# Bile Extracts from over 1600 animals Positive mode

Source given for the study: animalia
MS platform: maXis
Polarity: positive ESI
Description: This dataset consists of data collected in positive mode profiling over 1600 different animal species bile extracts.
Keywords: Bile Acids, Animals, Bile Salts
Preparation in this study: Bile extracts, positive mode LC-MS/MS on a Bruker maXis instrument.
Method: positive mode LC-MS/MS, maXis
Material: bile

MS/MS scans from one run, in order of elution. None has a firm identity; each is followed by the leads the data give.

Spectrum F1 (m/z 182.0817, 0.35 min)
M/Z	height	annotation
95.050	183	C6H7O+ (C3H5NO2 lost)
98.986	207
103.051	113
106.054	66
107.030	90
107.051	362
108.066	79
109.068	87
110.038	49
113.058	49
118.068	153
119.021	56
119.050	965	C8H7O+ (CH5NO2 lost)
120.056	63
122.058	74
123.045	706	C7H7O2+ (C2H5NO lost)
124.051	142
125.002	347
136.076	1000	C8H10NO+ (CH2O2 lost)
137.082	82
147.033	120
147.048	148
149.110	47
151.032	49
165.063	54
180.094	66
Interpretation: Ion formula probably C9H12NO3+. This scan alone may not settle the call.
Chance of each structure for C9H11NO3 [M+H]+: o-Tyrosine, NC(Cc1ccccc1O)C(=O)O, p=0.24; Tyrosine, NC(Cc1ccc(O)cc1)C(=O)O, p=0.18; 3-Hydroxyphenylalanine, NC(Cc1cccc(O)c1)C(=O)O, p=0.03; something else, p=0.55

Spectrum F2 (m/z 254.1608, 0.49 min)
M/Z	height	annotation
120.080	65	C8H10N+
125.073	153
136.077	35
137.046	207	C5H5N4O+
138.053	77
156.078	41	C6H10N3O2+ (C5H10N2 lost)
167.120	161
169.132	39
190.081	37
195.057	43
195.113	1000	C10H15N2O2+ (CH5N3 lost)
196.117	162
197.127	80
198.121	41
Interpretation: [M+H]+ of C11H19N5O2; a weak lead is Verpacamide A, NC(N)=NCCCC1NC(=O)C2CCCN2C1=O or something close to it. This scan alone may not settle the call.
Chance of each structure for C11H19N5O2 [M+H]+: Verpacamide A, NC(N)=NCCCC1NC(=O)C2CCCN2C1=O, p=0.57; something else, p=0.43

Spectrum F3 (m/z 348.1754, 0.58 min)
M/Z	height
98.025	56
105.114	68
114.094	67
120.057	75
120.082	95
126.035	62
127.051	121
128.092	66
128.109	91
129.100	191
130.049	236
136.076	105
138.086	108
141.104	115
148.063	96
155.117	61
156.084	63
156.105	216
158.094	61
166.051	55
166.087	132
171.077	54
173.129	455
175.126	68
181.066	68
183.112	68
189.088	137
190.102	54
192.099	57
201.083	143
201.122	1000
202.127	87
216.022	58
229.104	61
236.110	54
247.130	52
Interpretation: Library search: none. Formula: undetermined. Small ions: 120.082 C8H10N+, 105.114 C3H13N4+, 98.025 C4H4NO2+.

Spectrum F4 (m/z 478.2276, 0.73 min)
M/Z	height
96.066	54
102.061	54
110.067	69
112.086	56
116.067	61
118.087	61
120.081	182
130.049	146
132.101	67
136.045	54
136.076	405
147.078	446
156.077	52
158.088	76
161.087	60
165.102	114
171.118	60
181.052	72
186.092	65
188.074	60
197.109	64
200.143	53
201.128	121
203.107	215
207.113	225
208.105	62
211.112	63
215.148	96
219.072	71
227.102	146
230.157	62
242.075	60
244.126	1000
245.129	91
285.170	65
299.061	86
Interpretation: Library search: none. Formula: undetermined. Small ions: 120.081 C8H10N+, 118.087 C5H12NO2+.

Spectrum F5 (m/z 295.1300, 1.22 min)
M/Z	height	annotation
103.057	244
112.083	92
120.082	1000	C8H10N+
121.090	135
128.110	49
129.105	92
131.053	54
136.079	137
137.077	60
142.051	49	C6H8NO3+
142.104	60
149.065	61
152.059	57
154.030	50
161.993	52
164.088	204
166.088	188	C9H12NO2+
181.091	50
186.090	157
187.093	62
198.077	74	C9H12NO4+ (C5H7NO lost)
198.116	105
198.142	62
206.113	72
207.099	65	C7H15N2O5+ (C7H4 lost)
208.123	52
211.162	67
214.085	50	C13H12NO2+ (CH7NO3 lost)
221.098	49
230.090	74
232.100	101
236.092	66	C12H14NO4+ (C2H5NO lost)
278.070	61
278.102	101	C14H16NO5+ (NH3 lost)
293.100	50
293.150	69
Interpretation: Tentatively Glutamylphenylalanine, NC(CCC(=O)NC(Cc1ccccc1)C(=O)O)C(=O)O (C14H18N2O5, [M+H]+). Likely class: Carboxylic acids and derivatives.
Chance of each structure for C14H18N2O5 [M+H]+: Glutamylphenylalanine, NC(CCC(=O)NC(Cc1ccccc1)C(=O)O)C(=O)O, p=0.58; something else, p=0.42

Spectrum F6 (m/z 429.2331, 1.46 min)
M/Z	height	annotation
98.024	35
116.028	34
123.046	32
123.078	34
138.085	33
142.087	42	C7H12NO2+
143.122	64
147.076	139	C5H11N2O3+
157.139	51
169.096	91	C8H13N2O2+
173.095	47
182.094	32
185.093	127	C8H13N2O3+
187.107	149	C8H15N2O3+
195.071	40	C4H11N4O5+
197.122	60
199.087	49	C12H11N2O+
199.146	36
201.058	40
201.128	38
203.073	39
207.091	35
213.087	122	C9H13N2O4+
215.140	1000	C10H19N2O3+
216.141	70
217.063	36
219.107	50
225.126	57
229.155	203	C11H21N2O3+
231.051	32
238.982	40
247.129	36
260.166	33
295.115	81
314.213	33
330.163	43
Interpretation: Likely formula C19H32N4O7 ([M+H]+, ion C19H33N4O7+). Likely class: Polypeptides. This scan alone may not settle the call.
Chance of each structure for C19H32N4O7 [M+H]+: CC(C)C(N)C(=O)NC(CC(=O)O)C(=O)N1CCCC1C(=O)NC(C(=O)O)C(C)C (in silico), p=0.11; something else, p=0.89

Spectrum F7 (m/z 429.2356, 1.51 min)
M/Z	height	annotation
120.065	33
143.123	66
143.972	33
147.079	62
152.041	45
168.060	60
169.097	34
173.096	35
180.068	33
185.089	161
186.094	39
187.103	49
190.078	32
197.117	34
199.112	36
213.085	67
215.140	1000	C10H19N2O3+
216.142	107
225.113	31
229.125	65
229.156	69	C11H21N2O3+
231.100	46
244.056	41	C8H10N3O6+
247.139	41	C9H19N4O4+
255.128	46
295.118	46	C15H19O6+
299.050	31
300.152	31
330.166	107	C14H24N3O6+ (C5H9NO lost)
366.116	34
384.174	37
410.181	31
Interpretation: Likely formula C19H32N4O7 ([M+H]+, ion C19H33N4O7+). Likely class: Polypeptides. This scan alone may not settle the call.
Chance of each structure for C19H32N4O7 [M+H]+: CC(C)C(N)C(=O)NC(CC(=O)O)C(=O)N1CCCC1C(=O)NC(C(=O)O)C(C)C (in silico), p=0.11; something else, p=0.89

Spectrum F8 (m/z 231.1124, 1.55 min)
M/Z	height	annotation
102.057	48
118.069	129
124.076	44	C7H10NO+
130.060	155
132.082	57	C9H10N+ (C4H5NO2 lost)
138.131	44
142.071	67
143.075	284
144.086	77
146.053	130
147.094	57
154.068	147
156.083	224
157.076	74	C10H9N2+ (C3H6O2 lost)
157.092	89
158.097	1000	C11H12N+ (C2H3NO2 lost)
159.097	189
165.041	57
167.074	149
168.082	247	C12H10N+ (CH5NO2 lost)
169.091	48
170.064	78
172.083	56
185.106	61
188.070	67	C11H10NO2+ (C2H5N lost)
214.093	83
215.088	52
Interpretation: [M+H]+ of C13H14N2O2, probably Tetrahydroharman-3-carboxylic acid, CC1NC(C(=O)O)Cc2c1[nH]c1ccccc21. Likely class: Harmala alkaloids. This scan alone may not settle the call.
Chance of each structure for C13H14N2O2 [M+H]+: Tetrahydroharman-3-carboxylic acid, CC1NC(C(=O)O)Cc2c1[nH]c1ccccc21, p=0.80; something else, p=0.20

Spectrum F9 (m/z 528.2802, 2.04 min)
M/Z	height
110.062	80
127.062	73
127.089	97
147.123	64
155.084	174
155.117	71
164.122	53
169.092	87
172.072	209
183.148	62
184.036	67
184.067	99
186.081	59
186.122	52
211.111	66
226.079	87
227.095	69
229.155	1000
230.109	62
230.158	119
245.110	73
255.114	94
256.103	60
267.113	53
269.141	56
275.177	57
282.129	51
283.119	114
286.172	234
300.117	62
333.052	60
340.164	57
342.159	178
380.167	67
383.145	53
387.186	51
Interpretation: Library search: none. Formula: undetermined. Small ions: 147.123 C5H15N4O+, 110.062 C6H8NO+.

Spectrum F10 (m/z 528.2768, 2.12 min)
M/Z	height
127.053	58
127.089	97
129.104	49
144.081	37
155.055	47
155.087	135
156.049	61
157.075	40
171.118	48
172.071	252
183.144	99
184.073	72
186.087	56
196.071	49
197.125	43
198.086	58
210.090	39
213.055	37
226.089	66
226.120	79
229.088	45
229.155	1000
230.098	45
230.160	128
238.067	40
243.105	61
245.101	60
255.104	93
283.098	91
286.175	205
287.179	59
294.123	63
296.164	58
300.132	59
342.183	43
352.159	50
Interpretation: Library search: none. Formula: undetermined. Small ions: 172.071 C6H10N3O3+, 155.087 C12H11+.

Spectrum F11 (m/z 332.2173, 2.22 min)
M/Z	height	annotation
97.044	45
100.112	52	C6H14N+
101.071	170	C4H9N2O+
110.060	73	C6H8NO+
110.076	103
112.114	52
116.071	110	C5H10NO2+
128.107	179	C7H14NO+
129.077	53
129.103	125	C6H13N2O+
132.090	46
134.022	40
134.065	50
138.099	44
141.011	41
142.095	40
145.066	66	C10H9O+
149.059	131	C9H9O2+
155.123	120
169.104	41
173.130	1000	C8H17N2O2+
174.127	65	C12H16N+
178.117	55	C6H16N3O3+
187.145	90	C9H19N2O2+
192.065	47
193.986	45
195.082	43
201.123	42	C9H17N2O3+
203.109	66	C13H15O2+
205.011	46
208.082	44
231.166	68
232.173	42
264.099	44
289.151	73
308.101	42
Interpretation: Likely formula C15H29N3O5 ([M+H]+, ion C15H30N3O5+). This scan alone may not settle the call.
Chance of each structure for C15H29N3O5 [M+H]+: Thr-Val-Ile, CCC(C)C(NC(=O)C(NC(=O)C(N)C(C)O)C(C)C)C(=O)O, p=0.15; Thr-Val-Leu, CC(C)CC(NC(=O)C(NC(=O)C(N)C(C)O)C(C)C)C(=O)O, p=0.14; something else, p=0.71

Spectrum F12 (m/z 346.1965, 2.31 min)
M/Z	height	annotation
110.078	33
115.051	44	C4H7N2O2+
121.088	39
124.089	40
127.038	33
127.086	70	C6H11N2O+
138.059	42
138.092	41	C8H12NO+
141.105	109
142.088	316	C7H12NO2+
147.055	33
155.090	34
156.094	69
157.099	34
158.095	58	C11H12N+
166.086	51	C9H12NO2+
169.074	37
169.100	81	C13H13+
172.082	33
185.109	42	C12H13N2+
186.128	43	C13H16N+
187.107	1000	C8H15N2O3+
188.077	68
188.111	104
189.105	51
190.123	33
196.104	51
201.092	36
201.124	198	C9H17N2O3+
229.098	46	C13H13N2O2+
246.120	35
257.133	38
303.120	36
323.180	33
330.215	33
346.195	33	C15H28N3O6+ (precursor)
Interpretation: Ion formula probably C15H28N3O6+. This scan alone may not settle the call.
Chance of each structure for C15H27N3O6 [M+H]+: Val-Asp-Ile, CCC(C)C(NC(=O)C(CC(=O)O)NC(=O)C(N)C(C)C)C(=O)O, p=0.17; Leu-Asp-Val, CC(C)CC(N)C(=O)NC(CC(=O)O)C(=O)NC(C(=O)O)C(C)C, p=0.07; Val-Asp-Leu, CC(C)CC(NC(=O)C(CC(=O)O)NC(=O)C(N)C(C)C)C(=O)O, p=0.03; something else, p=0.73

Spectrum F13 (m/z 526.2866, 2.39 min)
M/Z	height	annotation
116.075	38
129.104	31
132.103	33
141.084	51
157.132	62
167.117	36
173.093	36
183.117	43	C14H15+
183.149	32
185.131	43	C14H17+
186.087	60	C7H12N3O3+
195.109	110	C5H15N4O4+
203.107	54	C13H15O2+
210.092	36
212.106	32
226.118	47	C10H16N3O3+
227.101	44
229.074	31
229.157	111	C11H21N2O3+
231.100	58
245.052	36
245.113	1000	C10H17N2O5+
246.113	135
247.113	39
257.107	32
283.111	40
324.183	34
326.145	32
342.046	32
342.163	599	C10H24N5O8+
343.173	159	C17H27O7+
508.216	40
Interpretation: Ion formula probably C24H40N5O8+.
Chance of each structure for C24H39N5O8 [M+H]+: CCC(C)C(N)C(=O)NC(C)C(=O)N1CCCC1C(=O)N1CCCC1C(=O)NC(CCC(=O)O)C(=O)O, p=0.20; CCC(C)C(NC(=O)C(C)N)C(=O)N1CCCC1C(=O)N1CCCC1C(=O)NC(CCC(=O)O)C(=O)O (in silico), p=0.04; CC(C)CC(NC(=O)C(C)N)C(=O)N1CCCC1C(=O)N1CCCC1C(=O)NC(CCC(=O)O)C(=O)O (in silico), p=0.04; something else, p=0.72

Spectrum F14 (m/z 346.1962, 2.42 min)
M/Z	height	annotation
98.026	69
110.070	58	C5H8N3+
116.078	38
127.084	60
128.073	65
132.087	37
132.103	81	C6H14NO2+
141.104	150	C7H13N2O+
142.088	416	C7H12NO2+
143.093	55
144.106	42
152.072	120	C8H10NO2+
156.099	108
159.091	39
166.091	50
169.100	154	C13H13+
170.081	109	C8H12NO3+
183.105	56
184.075	36
184.098	39
186.077	43	C8H12NO4+
187.107	1000	C8H15N2O3+
188.073	37
188.113	102
197.098	36
198.072	43	C4H12N3O6+
201.123	436	C9H17N2O3+
202.126	36
205.091	44
212.087	78	C5H14N3O6+
215.106	53
215.131	39
228.090	52
247.108	36
284.084	36
344.138	36
Interpretation: Ion formula probably C15H28N3O6+. This scan alone may not settle the call.
Chance of each structure for C15H27N3O6 [M+H]+: Val-Asp-Ile, CCC(C)C(NC(=O)C(CC(=O)O)NC(=O)C(N)C(C)C)C(=O)O, p=0.20; Leu-Asp-Val, CC(C)CC(N)C(=O)NC(CC(=O)O)C(=O)NC(C(=O)O)C(C)C, p=0.08; Val-Asp-Leu, CC(C)CC(NC(=O)C(CC(=O)O)NC(=O)C(N)C(C)C)C(=O)O, p=0.03; Ile-Asp-Val, CCC(C)C(N)C(=O)NC(CC(=O)O)C(=O)NC(C(=O)O)C(C)C, p=0.03; something else, p=0.66

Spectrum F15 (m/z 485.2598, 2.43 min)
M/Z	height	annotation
110.068	46
120.075	48
129.061	64
132.104	240
141.068	61
147.080	59	C10H11O+
152.111	47
155.121	42
157.103	48
157.130	40
167.080	62
173.091	88	C7H13N2O3+
175.105	40
179.110	40
181.082	46	C5H13N2O5+
187.108	138	C8H15N2O3+
197.127	1000	C10H17N2O2+
198.126	103
201.122	54	C9H17N2O3+
211.148	44	C16H19+
215.098	71	C4H15N4O6+
215.151	46	C9H19N4O2+
221.090	44
225.122	50	C11H17N2O3+
226.112	50
229.143	133	C12H21O4+
230.120	44	C14H16NO2+
240.093	40
243.132	515
244.138	81
245.113	112	C10H17N2O5+
245.180	46
260.081	71	C16H10N3O+
283.161	51	C9H23N4O6+
285.120	44	C11H17N4O5+
365.132	54
Interpretation: The ion is C22H37N4O8+. This scan alone may not settle the call.

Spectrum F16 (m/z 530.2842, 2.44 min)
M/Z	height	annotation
136.076	95	C8H10NO+
140.075	88
141.100	65
156.080	59	C11H10N+
168.060	81
169.063	90
169.103	71	C13H13+
183.110	55	C4H15N4O4+
185.061	85	C12H9O2+
185.093	109	C8H13N2O3+
185.170	55
186.089	312	C7H12N3O3+
186.121	188
187.072	66	C7H11N2O4+
203.103	443	C8H15N2O4+
213.090	68
214.118	168	C9H16N3O3+
215.144	75	C15H19O+
229.105	111	C6H17N2O7+
229.157	1000	C11H21N2O3+
230.160	187
231.057	66
231.097	329	C9H15N2O5+
231.163	64
239.066	57	C10H11N2O5+
240.098	70	C10H14N3O4+
245.117	92	C15H17O3+
252.091	64
265.112	52	C8H17N4O6+
272.139	62	C15H18N3O2+
283.105	101
300.135	116
300.173	73
300.195	121
301.121	60
337.138	69
Interpretation: Likely formula C23H39N5O9 ([M+H]+, ion C23H40N5O9+). Likely class: Polypeptides. This scan alone may not settle the call.
